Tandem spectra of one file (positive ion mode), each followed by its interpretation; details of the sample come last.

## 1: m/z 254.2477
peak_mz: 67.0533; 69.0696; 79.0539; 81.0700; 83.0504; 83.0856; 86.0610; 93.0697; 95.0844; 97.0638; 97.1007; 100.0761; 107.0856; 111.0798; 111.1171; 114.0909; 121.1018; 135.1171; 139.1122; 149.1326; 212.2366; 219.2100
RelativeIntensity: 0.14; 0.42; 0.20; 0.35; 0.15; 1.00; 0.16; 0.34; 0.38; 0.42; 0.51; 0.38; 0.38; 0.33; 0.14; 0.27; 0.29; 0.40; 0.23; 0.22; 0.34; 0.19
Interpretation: The ion is C16H32NO+. It comes off at 7.3 min.
Fragment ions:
- 219.2100 = C16H27+ (H2O + NH3 lost)
- 212.2366 = C14H30N+ (C2H2O lost)
- 139.1122 = C9H15O+
- 135.1171 = C10H15+
- 121.1018 = C9H13+
- 114.0909 = C6H12NO+
- 111.1171 = C8H15+
- 111.0798 = C7H11O+
- 107.0856 = C8H11+
- 100.0761 = C5H10NO+
- 97.1007 = C7H13+
- 97.0638 = C6H9O+
- 93.0697 = C7H9+
- 83.0856 = C6H11+
- 81.0700 = C6H9+
- 79.0539 = C6H7+
- 69.0696 = C5H9+
- 67.0533 = C5H7+

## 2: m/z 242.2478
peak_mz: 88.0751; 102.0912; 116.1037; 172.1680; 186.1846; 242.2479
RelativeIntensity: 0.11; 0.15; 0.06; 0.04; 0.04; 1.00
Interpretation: Likely N-pentyldecanamide, CCCCCCCCCC(=O)NCCCCC or a close isomer (C15H31NO, [M+H]+). It comes off at 7.3 min.
Structure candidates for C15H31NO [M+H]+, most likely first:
- 0.28 8-methyl-N-pentylnonanamide, CCCCCNC(=O)CCCCCCC(C)C
- 0.16 N-pentyldecanamide, CCCCCCCCCC(=O)NCCCCC
- 0.11 N-tridecylacetamide, CCCCCCCCCCCCCNC(C)=O
- 0.04 7,7-dimethyl-N-pentyloctanamide, CCCCCNC(=O)CCCCCC(C)(C)C
- 0.03 N-methyltetradecanamide, CCCCCCCCCCCCCC(=O)NC
- 0.38 other
Fragment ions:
- 242.2479 = C15H32NO+ precursor
- 186.1846 = C11H24NO+ (C4H8 lost)
- 102.0912 = C5H12NO+
- 88.0751 = C4H10NO+

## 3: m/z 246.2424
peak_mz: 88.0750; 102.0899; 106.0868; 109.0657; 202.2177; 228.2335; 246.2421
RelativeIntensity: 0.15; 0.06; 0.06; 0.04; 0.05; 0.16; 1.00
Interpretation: The ion is C14H32NO2+. A better scan would help confirm this. It comes off at 4.6 min.

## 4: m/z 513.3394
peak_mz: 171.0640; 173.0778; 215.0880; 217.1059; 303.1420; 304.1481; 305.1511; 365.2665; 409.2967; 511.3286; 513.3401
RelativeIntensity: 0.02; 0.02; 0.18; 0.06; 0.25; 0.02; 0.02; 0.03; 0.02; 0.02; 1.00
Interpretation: Ion C26H50NaO8+, likely [M+Na]+ of C26H50O8; structure open. It comes off at 5.9 min.
Fragment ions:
- 513.3401 = C26H50NaO8+ precursor
- 365.2665 = C20H38NaO4+
- 303.1420 = C12H24NaO7+
- 217.1059 = C10H17O5+
- 215.0880 = C8H16NaO5+
- 173.0778 = C6H14NaO4+
- 171.0640 = C8H11O4+

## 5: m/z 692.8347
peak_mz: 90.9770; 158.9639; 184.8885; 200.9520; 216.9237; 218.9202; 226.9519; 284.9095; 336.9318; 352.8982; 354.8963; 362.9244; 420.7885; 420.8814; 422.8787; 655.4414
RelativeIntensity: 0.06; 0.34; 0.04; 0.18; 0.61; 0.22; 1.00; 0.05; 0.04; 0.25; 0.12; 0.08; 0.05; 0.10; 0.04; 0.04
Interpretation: Reads as inorganic or metal-containing ion. It comes off at 9.9 min.

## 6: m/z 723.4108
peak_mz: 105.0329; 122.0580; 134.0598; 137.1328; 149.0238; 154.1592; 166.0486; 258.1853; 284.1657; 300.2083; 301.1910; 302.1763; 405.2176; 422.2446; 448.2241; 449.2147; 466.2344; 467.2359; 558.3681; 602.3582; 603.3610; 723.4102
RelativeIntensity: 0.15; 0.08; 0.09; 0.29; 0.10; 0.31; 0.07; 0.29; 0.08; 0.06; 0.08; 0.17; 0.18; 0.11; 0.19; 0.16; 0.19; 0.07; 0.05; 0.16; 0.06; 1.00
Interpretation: Ion C43H55N4O6+, likely [M+H]+ of C43H54N4O6; structure open. It comes off at 6.0 min.
Fragment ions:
- 723.4102 = C43H55N4O6+ precursor
- 602.3582 = C36H48N3O5+
- 558.3681 = C35H48N3O3+
- 405.2176 = C25H29N2O3+
- 302.1763 = C21H22N2+•
- 301.1910 = C18H25N2O2+
- 300.2083 = C20H28O2+•
- 258.1853 = C17H24NO+
- 166.0486 = C6H6N4O2+•
- 154.1592 = C10H20N+
- 149.0238 = C8H5O3+
- 137.1328 = C10H17+
- 134.0598 = C8H8NO+
- 105.0329 = C7H5O+

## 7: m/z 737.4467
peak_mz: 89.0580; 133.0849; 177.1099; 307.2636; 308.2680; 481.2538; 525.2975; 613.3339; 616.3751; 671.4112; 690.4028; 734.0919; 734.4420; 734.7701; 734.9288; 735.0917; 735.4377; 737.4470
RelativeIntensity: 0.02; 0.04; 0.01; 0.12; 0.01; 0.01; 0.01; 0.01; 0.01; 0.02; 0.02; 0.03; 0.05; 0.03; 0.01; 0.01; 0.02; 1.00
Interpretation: Ion formula probably C40H65O12+. A better scan would help confirm this. It comes off at 6.5 min.

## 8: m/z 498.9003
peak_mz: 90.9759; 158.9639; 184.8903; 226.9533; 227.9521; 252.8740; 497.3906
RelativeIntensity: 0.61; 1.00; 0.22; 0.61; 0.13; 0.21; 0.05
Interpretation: Likely salt cluster ion: C7H3O10F6Na6+. It comes off at 9.6 min.

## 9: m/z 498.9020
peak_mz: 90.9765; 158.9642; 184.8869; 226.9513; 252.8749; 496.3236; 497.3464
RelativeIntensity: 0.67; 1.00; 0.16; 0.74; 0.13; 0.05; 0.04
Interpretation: Likely salt cluster ion: C7H3O10F6Na6+. It comes off at 9.7 min.

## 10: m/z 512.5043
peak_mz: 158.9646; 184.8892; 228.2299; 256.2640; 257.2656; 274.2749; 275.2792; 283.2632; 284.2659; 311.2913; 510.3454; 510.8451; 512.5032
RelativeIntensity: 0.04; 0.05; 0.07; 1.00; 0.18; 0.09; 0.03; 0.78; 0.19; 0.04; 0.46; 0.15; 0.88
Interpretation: The ion is C32H66NO3+. A better scan would help confirm this. It comes off at 9.0 min.
Fragment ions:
- 512.5032 = C32H66NO3+ precursor
- 283.2632 = C18H35O2+
- 256.2640 = C16H34NO+

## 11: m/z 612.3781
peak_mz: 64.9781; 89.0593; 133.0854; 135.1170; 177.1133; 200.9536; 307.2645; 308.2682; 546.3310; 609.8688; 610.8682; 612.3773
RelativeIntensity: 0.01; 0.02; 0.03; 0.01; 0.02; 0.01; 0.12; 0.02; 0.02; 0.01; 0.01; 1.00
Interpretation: Fragments with one fitting formula: 135.1170 C10H15+, 133.0854 C6H13O3+, 89.0593 C4H9O2+. Commonly read as 133.0854 (polyethylene glycol unit), 89.0593 (polyethylene glycol unit), though other structures fit. No confident formula. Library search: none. It comes off at 6.8 min.

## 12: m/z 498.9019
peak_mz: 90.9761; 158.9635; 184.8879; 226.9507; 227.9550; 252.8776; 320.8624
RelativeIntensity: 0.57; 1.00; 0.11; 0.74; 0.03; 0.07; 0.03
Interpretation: Likely salt cluster ion: C7H3O10F6Na6+. It comes off at 9.9 min.

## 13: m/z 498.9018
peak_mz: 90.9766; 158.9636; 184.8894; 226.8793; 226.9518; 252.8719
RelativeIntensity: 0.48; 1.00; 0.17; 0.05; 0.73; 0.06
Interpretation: Likely salt cluster ion: C7H3O10F6Na6+. It comes off at 9.9 min.

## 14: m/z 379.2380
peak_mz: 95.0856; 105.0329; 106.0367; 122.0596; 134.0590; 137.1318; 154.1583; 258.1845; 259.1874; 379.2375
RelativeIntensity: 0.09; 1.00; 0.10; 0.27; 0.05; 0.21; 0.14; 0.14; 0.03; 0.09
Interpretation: Tentatively N-[(5-benzamido-1,3,3-trimethylcyclohexyl)methyl]benzamide, CC1(C)CC(NC(=O)c2ccccc2)CC(C)(CNC(=O)c2ccccc2)C1 (C24H30N2O2, [M+H]+). Likely class: Benzene and substituted derivatives. It comes off at 5.7 min.
Structure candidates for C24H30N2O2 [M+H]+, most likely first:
- 0.65 N-[(5-benzamido-1,3,3-trimethylcyclohexyl)methyl]benzamide, CC1(C)CC(NC(=O)c2ccccc2)CC(C)(CNC(=O)c2ccccc2)C1
- 0.04 N-[4-(2-benzamidopropan-2-yl)-1-methylcyclohexyl]benzamide, CC1(NC(=O)c2ccccc2)CCC(C(C)(C)NC(=O)c2ccccc2)CC1
- 0.31 other
Fragment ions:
- 379.2375 = C24H31N2O2+ precursor
- 258.1845 = C17H24NO+
- 154.1583 = C10H20N+
- 137.1318 = C10H17+
- 134.0590 = C8H8NO+
- 122.0596 = C7H8NO+
- 105.0329 = C7H5O+
- 95.0856 = C7H11+

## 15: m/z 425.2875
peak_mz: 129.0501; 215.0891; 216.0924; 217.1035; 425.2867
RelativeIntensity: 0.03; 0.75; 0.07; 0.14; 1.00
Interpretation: Ion C22H42NaO6+, likely [M+Na]+ of C22H42O6; structure open. It comes off at 5.9 min.
Fragment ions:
- 425.2867 = C22H42NaO6+ precursor
- 217.1035 = C8H18NaO5+
- 215.0891 = C8H16NaO5+

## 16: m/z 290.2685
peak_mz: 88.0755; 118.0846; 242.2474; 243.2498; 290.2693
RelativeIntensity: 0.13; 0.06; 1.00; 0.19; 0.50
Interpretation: Ion C16H36NO3+, likely [M+H]+ of C16H35NO3; structure open. Likely class: Organonitrogen compounds. It comes off at 5.3 min.
Structure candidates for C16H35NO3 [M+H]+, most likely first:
- 0.46 N,N-bis(2-hydroxyethyl)dodecan-1-amine oxide, CCCCCCCCCCCC[N+]([O-])(CCO)CCO
- 0.54 other
Fragment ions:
- 290.2693 = C16H36NO3+ precursor
- 242.2474 = C15H32NO+ (CH4O2 lost)
- 88.0755 = C4H10NO+

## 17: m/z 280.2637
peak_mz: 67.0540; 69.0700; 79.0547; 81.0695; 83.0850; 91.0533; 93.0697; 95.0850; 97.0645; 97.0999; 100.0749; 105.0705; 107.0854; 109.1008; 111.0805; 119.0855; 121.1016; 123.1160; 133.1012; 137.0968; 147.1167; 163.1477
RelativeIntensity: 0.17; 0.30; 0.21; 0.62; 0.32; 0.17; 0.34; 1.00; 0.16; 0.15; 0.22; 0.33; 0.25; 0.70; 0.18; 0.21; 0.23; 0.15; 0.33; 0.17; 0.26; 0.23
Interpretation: The ion is C18H34NO+. Likely class: Fatty Acyls. It comes off at 7.5 min.
Fragment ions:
- 163.1477 = C12H19+
- 147.1167 = C11H15+
- 137.0968 = C9H13O+
- 133.1012 = C10H13+
- 123.1160 = C9H15+
- 121.1016 = C9H13+
- 119.0855 = C9H11+
- 111.0805 = C7H11O+
- 109.1008 = C8H13+
- 107.0854 = C8H11+
- 105.0705 = C8H9+
- 100.0749 = C5H10NO+
- 97.0645 = C6H9O+
- 95.0850 = C7H11+
- 93.0697 = C7H9+
- 91.0533 = C7H7+
- 83.0850 = C6H11+
- 81.0695 = C6H9+
- 79.0547 = C6H7+
- 69.0700 = C5H9+
- 67.0540 = C5H7+

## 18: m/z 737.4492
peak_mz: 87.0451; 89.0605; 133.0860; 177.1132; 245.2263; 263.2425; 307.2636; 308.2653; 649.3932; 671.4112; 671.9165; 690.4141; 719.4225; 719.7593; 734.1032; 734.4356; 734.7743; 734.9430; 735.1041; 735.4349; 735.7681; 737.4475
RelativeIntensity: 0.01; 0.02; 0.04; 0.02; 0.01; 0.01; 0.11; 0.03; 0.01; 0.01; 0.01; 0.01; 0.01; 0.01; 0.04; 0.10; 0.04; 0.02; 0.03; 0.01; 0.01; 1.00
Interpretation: Ion formula probably C40H65O12+. A better scan would help confirm this. It comes off at 6.6 min.

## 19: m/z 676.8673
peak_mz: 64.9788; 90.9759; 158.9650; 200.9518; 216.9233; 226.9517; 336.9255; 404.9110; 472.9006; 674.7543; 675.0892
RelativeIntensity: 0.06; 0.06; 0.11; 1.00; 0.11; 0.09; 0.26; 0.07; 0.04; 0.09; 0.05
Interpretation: Reads as inorganic or metal-containing ion. It comes off at 9.8 min.

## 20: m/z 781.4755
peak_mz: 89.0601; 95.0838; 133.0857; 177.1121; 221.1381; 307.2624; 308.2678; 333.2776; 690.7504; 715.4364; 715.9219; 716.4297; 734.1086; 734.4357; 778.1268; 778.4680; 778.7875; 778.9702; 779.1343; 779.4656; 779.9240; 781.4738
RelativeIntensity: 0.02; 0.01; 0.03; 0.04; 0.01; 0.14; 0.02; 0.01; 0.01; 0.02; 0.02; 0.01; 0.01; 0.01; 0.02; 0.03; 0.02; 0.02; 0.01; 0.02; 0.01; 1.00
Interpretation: Fragments with one fitting formula: 133.0857 C6H13O3+, 89.0601 C4H9O2+. Commonly read as 133.0857 (polyethylene glycol unit), though other structures fit. No confident formula. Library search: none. It comes off at 6.6 min.

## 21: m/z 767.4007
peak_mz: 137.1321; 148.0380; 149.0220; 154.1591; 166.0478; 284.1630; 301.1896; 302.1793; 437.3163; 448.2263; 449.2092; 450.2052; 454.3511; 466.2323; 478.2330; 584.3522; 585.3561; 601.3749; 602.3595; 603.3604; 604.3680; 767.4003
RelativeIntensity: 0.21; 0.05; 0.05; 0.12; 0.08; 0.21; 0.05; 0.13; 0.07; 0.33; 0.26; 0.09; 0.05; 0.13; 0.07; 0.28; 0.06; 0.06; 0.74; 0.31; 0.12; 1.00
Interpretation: Ion C44H55N4O8+, likely [M+H]+ of C44H54N4O8; structure open. It comes off at 5.6 min.
Fragment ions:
- 767.4003 = C44H55N4O8+ precursor
- 604.3680 = C43H46N3+
- 584.3522 = C41H46NO2+
- 478.2330 = C27H32N3O5+
- 466.2323 = C26H32N3O5+
- 450.2052 = C30H28NO3+
- 448.2263 = C31H30NO2+
- 437.3163 = C28H41N2O2+
- 301.1896 = C18H25N2O2+
- 284.1630 = C16H20N4O+•
- 154.1591 = C10H20N+
- 137.1321 = C10H17+

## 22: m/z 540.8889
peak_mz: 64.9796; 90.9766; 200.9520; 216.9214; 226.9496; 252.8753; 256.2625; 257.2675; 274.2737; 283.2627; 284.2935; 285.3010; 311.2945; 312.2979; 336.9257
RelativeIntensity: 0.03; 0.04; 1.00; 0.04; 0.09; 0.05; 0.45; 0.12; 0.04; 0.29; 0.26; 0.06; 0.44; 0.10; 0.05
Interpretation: Reads as inorganic or metal-containing ion. It comes off at 9.9 min.

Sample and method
Source given for the study: Marine Sediment
MS platform: impact
This injection: material: marine reef sediment; method: C18 RP-UHPLC, positive mode, Bruker maXis Impact; extract: 50% methanol
Data set: SEED Sediment Samples Dec 2018
Tags: Marine Sediment, Reef, Soil
